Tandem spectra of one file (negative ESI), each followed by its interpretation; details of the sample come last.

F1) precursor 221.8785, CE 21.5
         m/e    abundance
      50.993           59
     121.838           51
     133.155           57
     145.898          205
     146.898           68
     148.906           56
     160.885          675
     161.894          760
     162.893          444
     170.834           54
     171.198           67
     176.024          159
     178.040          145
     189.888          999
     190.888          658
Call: Reads as inorganic or metal-containing ion. RT 18.9 min.

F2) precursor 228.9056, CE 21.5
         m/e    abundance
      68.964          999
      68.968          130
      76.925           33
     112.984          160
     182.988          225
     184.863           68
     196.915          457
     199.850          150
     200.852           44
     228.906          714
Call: Reads as inorganic or metal-containing ion. RT 18.9 min.

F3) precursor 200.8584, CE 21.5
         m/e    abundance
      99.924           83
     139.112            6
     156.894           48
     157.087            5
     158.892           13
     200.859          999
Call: Reads as inorganic or metal-containing ion. RT 18.9 min.

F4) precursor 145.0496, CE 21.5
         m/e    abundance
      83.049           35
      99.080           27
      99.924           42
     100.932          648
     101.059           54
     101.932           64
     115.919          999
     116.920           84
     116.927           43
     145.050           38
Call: Reads as inorganic or metal-containing ion. The spectrum may be mixed. RT 18.9 min.

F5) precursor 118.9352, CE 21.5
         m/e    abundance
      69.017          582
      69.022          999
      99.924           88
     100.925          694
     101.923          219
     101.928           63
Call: Reads as inorganic or metal-containing ion. This scan alone may not settle the call. The spectrum may be mixed. RT 18.9 min.

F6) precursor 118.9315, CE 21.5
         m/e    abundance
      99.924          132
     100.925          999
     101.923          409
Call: Reads as inorganic or metal-containing ion. The spectrum may be mixed. RT 18.9 min.

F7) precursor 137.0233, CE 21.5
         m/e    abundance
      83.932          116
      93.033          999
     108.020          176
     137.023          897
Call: Reads as inorganic or metal-containing ion. This scan alone may not settle the call. The spectrum may be mixed. RT 18.9 min.

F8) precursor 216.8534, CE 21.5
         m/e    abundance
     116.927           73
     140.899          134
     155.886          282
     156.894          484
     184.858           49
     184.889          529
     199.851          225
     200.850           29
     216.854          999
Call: Reads as inorganic or metal-containing ion. The spectrum may be mixed. RT 18.9 min.

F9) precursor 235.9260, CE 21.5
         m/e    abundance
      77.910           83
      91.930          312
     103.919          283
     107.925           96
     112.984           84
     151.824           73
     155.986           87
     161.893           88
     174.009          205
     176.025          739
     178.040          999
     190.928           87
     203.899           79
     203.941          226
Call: Reads as inorganic or metal-containing ion. The spectrum may be mixed. RT 18.9 min.

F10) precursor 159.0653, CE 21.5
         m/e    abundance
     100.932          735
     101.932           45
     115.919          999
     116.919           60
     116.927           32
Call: Reads as inorganic or metal-containing ion. The spectrum may be mixed. RT 18.9 min.

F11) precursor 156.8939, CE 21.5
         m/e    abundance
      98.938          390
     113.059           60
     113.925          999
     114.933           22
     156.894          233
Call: Reads as inorganic or metal-containing ion. The spectrum may be mixed. RT 18.9 min.

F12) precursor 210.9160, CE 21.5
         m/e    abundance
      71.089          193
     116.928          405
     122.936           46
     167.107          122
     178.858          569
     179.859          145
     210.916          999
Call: Reads as inorganic or metal-containing ion. RT 18.9 min.

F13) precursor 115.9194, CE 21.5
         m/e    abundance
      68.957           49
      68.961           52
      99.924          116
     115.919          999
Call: Reads as inorganic or metal-containing ion. This scan alone may not settle the call. RT 19.0 min.

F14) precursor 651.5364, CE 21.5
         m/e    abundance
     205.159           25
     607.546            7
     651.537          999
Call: Likely formula C43H72O4 ([M-H]-, ion C43H71O4-). RT 19.0 min.
Annotated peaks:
- 205.159 C14H21O-
- 607.546 C42H71O2- (loss of CO2)
- 651.537 precursor

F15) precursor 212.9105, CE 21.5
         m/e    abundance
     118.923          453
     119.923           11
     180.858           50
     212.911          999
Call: Reads as inorganic or metal-containing ion. RT 19.0 min.

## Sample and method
Organism: Solanum lycopersicum
MS platform: Thermo Q Exactive Plus Orbitrap
Extract: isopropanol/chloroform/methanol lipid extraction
Treatment: hypoxia (48 h waterlogging)
Strain: Moneymaker
Method: C30 reversed phase, negative mode
Material: roots
Sample: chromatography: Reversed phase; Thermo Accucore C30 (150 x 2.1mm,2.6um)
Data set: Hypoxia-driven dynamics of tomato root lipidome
